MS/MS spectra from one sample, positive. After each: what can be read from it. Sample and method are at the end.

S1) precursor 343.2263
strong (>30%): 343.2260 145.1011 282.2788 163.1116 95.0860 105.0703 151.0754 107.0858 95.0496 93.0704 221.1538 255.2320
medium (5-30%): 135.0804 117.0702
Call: Ion formula probably C22H31O3+. This scan alone may not settle the call. RT = 5.1 min

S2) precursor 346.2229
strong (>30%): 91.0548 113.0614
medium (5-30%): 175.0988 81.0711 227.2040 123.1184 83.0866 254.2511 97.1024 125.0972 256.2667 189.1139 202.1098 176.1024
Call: Ion formula probably C17H32NO6+. RT = 4.7 min

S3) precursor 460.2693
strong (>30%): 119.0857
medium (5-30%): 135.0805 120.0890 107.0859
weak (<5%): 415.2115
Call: Ion C26H38NO6+, likely [M+NH4]+ of C26H34O6; structure open. This scan alone may not settle the call. RT = 4.9 min

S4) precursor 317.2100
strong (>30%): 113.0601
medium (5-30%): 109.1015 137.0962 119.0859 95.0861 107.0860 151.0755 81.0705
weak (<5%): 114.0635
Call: Ion formula probably C20H29O3+. RT = 4.8 min

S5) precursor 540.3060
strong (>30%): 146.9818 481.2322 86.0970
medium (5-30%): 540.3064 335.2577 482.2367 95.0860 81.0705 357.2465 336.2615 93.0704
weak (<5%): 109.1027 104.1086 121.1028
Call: Precursor loses C3H9N to 481.2322. A weak lead: LPC 18:3, C26H48NO7P, [M+Na]+. RT = 4.9 min

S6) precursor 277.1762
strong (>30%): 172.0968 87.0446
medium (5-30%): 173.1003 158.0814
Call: Ion formula probably C12H25N2O5+. RT = 4.7 min

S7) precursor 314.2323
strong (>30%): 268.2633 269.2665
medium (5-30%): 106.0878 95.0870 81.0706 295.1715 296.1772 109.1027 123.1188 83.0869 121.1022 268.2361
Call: Ion C17H32NO4+, likely [M+NH4]+ of C17H28O4; structure open. RT = 5.0 min

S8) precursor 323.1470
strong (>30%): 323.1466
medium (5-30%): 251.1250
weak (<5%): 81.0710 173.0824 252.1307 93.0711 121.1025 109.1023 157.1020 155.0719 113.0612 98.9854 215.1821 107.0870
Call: Ion C15H24NaO6+, likely [M+Na]+ of C15H24O6; structure open. This scan alone may not settle the call. RT = 4.7 min

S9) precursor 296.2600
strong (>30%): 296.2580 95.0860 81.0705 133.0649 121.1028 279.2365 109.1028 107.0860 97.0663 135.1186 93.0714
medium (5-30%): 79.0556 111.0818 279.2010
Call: Ion formula probably C18H34NO2+. This scan alone may not settle the call. RT = 5.0 min

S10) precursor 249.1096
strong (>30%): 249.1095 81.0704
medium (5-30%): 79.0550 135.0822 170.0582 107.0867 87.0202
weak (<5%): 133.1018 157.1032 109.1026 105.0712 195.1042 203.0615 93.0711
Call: Ion formula probably C12H18NaO4+. RT = 4.9 min

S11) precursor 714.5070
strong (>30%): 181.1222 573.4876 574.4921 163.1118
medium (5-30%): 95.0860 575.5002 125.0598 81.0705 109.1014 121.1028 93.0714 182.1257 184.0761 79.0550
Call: Precursor loses C2H8NO4P to 573.4876. Ion formula C39H73NO8P+; adduct and structure open. This scan alone may not settle the call. RT = 5.0 min

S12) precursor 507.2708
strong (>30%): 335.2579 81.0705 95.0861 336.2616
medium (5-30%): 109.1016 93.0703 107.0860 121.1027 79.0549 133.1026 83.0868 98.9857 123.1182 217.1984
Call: Probably LPG 18:3, C24H43O9P, as [M+H]+. RT = 5.0 min

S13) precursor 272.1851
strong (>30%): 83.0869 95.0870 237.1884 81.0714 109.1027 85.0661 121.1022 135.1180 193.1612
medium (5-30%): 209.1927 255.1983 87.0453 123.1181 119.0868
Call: Ion formula probably C14H26NO4+. This scan alone may not settle the call. RT = 4.9 min

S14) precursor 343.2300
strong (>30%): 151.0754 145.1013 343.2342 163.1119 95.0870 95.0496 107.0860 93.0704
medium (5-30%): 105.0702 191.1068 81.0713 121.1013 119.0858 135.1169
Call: Small ions: 121.1013 C9H13+, 107.0860 C8H11+, 105.0702 C8H9+, 95.0496 C6H7O+, 93.0704 C7H9+. Tentative formulas, best first: C19H35O3S+ 0.39. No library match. RT = 5.0 min

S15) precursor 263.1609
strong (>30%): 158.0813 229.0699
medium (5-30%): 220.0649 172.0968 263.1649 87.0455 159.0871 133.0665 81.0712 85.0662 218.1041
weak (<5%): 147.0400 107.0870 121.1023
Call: Precursor loses C3H9NO2 to 172.0968. Ion formula probably C11H23N2O5+. This scan alone may not settle the call. RT = 4.8 min

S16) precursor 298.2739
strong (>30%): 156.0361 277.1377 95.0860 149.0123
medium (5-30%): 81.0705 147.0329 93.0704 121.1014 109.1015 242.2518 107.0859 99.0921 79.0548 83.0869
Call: Ion formula C18H36NO2+; adduct and structure open. This scan alone may not settle the call. Much of the strong signal is not assigned to this ion. RT = 5.1 min

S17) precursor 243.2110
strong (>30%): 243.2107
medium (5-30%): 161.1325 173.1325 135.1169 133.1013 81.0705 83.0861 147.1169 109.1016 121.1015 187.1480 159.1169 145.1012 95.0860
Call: Precursor loses C4H8 to 187.1480. Ion formula probably C18H27+. RT = 5.1 min

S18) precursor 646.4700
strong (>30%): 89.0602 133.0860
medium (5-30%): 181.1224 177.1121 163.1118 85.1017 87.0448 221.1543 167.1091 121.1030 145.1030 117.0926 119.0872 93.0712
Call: Small ions: 133.0860 C6H13O3+, 89.0602 C4H9O2+, 87.0448 C4H7O2+, 85.1017 C6H13+. Often a marker: 133.0860 (polyethylene glycol unit), 89.0602 (polyethylene glycol unit); isomers are possible. No formula scored well. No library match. RT = 5.1 min

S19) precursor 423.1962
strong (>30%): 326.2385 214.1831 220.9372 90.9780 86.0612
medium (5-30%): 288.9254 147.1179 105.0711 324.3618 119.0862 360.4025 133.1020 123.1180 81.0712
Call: Small ions: 133.1020 C10H13+, 119.0862 C9H11+. No formula scored well. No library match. RT = 4.8 min

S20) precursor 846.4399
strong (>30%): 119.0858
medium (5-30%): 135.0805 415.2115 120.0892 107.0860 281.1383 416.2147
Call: Small ions: 135.0805 C9H11O+, 119.0858 C9H11+, 107.0860 C8H11+. No formula scored well. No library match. RT = 4.9 min

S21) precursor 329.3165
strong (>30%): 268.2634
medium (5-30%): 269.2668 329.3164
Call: Likely N,N-dimethyl-3-(tetradecanoylamino)propan-1-amine oxide, CCCCCCCCCCCCCC(=O)NCCC[N+](C)(C)[O-] or a close isomer (C19H40N2O2, [M+H]+). RT = 5.0 min.
Candidates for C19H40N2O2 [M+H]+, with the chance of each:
  N,N-dimethyl-3-(tetradecanoylamino)propan-1-amine oxide, CCCCCCCCCCCCCC(=O)NCCC[N+](C)(C)[O-] 0.72
  other 0.28

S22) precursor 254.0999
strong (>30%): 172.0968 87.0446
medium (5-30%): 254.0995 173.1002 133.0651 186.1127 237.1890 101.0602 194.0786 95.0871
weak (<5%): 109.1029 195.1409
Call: Tentatively 2-[acetyl(2-acetyloxyethyl)amino]ethyl acetate, CC(=O)OCCN(CCOC(C)=O)C(C)=O (C10H17NO5, [M+Na]+). RT = 4.8 min.
Candidates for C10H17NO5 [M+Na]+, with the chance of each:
  2-[acetyl(2-acetyloxyethyl)amino]ethyl acetate, CC(=O)OCCN(CCOC(C)=O)C(C)=O 0.62
  other 0.38

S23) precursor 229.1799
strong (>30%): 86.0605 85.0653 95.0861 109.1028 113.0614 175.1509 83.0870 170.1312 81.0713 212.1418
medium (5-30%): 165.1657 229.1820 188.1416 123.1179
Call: Ion C13H25O3+, likely [M+H]+ of C13H24O3; structure open. RT = 4.7 min

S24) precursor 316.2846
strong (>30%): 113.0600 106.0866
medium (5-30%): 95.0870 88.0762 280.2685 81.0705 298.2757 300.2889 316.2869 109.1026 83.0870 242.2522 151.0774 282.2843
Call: Precursor loses H2O to 298.2757. Ion formula C18H38NO3+; adduct and structure open. This scan alone may not settle the call. RT = 5.0 min

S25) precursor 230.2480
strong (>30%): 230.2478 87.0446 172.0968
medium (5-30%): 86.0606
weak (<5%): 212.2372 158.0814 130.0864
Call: Ion formula probably C14H32NO+. This spectrum alone may not be enough to confirm it. Much of the strong signal is not assigned to this ion. RT = 4.8 min

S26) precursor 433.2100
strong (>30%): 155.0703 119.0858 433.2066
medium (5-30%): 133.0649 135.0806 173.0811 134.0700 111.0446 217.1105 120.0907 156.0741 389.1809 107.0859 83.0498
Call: Small ions: 135.0806 C9H11O+, 119.0858 C9H11+, 111.0446 C6H7O2+, 107.0859 C8H11+, 83.0498 C5H7O+. No formula scored well. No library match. RT = 4.8 min

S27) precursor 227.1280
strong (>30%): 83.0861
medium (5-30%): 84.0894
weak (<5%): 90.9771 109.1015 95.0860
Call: Tentatively 1,6-Bis(acryloyloxy)hexane, C=CC(=O)OCCCCCCOC(=O)C=C or a related isomer (C12H18O4, [M+H]+). RT = 4.8 min.
Candidates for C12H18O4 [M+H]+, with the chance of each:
  1,6-Bis(acryloyloxy)hexane, C=CC(=O)OCCCCCCOC(=O)C=C 0.47
  (3-methyl-5-prop-2-enoyloxypentyl) prop-2-enoate, C=CC(=O)OCCC(C)CCOC(=O)C=C 0.08
  5-prop-2-enoyloxyhexyl prop-2-enoate, C=CC(=O)OCCCCC(C)OC(=O)C=C 0.04
  2-prop-2-enoyloxyhexyl prop-2-enoate, C=CC(=O)OCC(CCCC)OC(=O)C=C 0.04
  other 0.37

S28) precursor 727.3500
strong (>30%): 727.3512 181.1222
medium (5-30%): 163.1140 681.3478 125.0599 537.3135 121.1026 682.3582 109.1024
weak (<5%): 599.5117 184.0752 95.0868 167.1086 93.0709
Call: Precursor loses CH2O2 to 681.3478. Small ions: 125.0599 C7H9O2+. No formula scored well. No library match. RT = 5.0 min

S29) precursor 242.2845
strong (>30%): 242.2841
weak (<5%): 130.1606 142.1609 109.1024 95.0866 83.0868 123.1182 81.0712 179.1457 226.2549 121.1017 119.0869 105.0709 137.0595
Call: Ion formula probably C16H36N+. RT = 4.7 min

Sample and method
Sample origin: Zea mays
Mass spectrometer: Q-Exactive
Health: infected
Method: Q-Exactive LC-MS/MS
Project: 3D-Maize I
Keywords: Maize, Metabolomics, LC-MS/MS
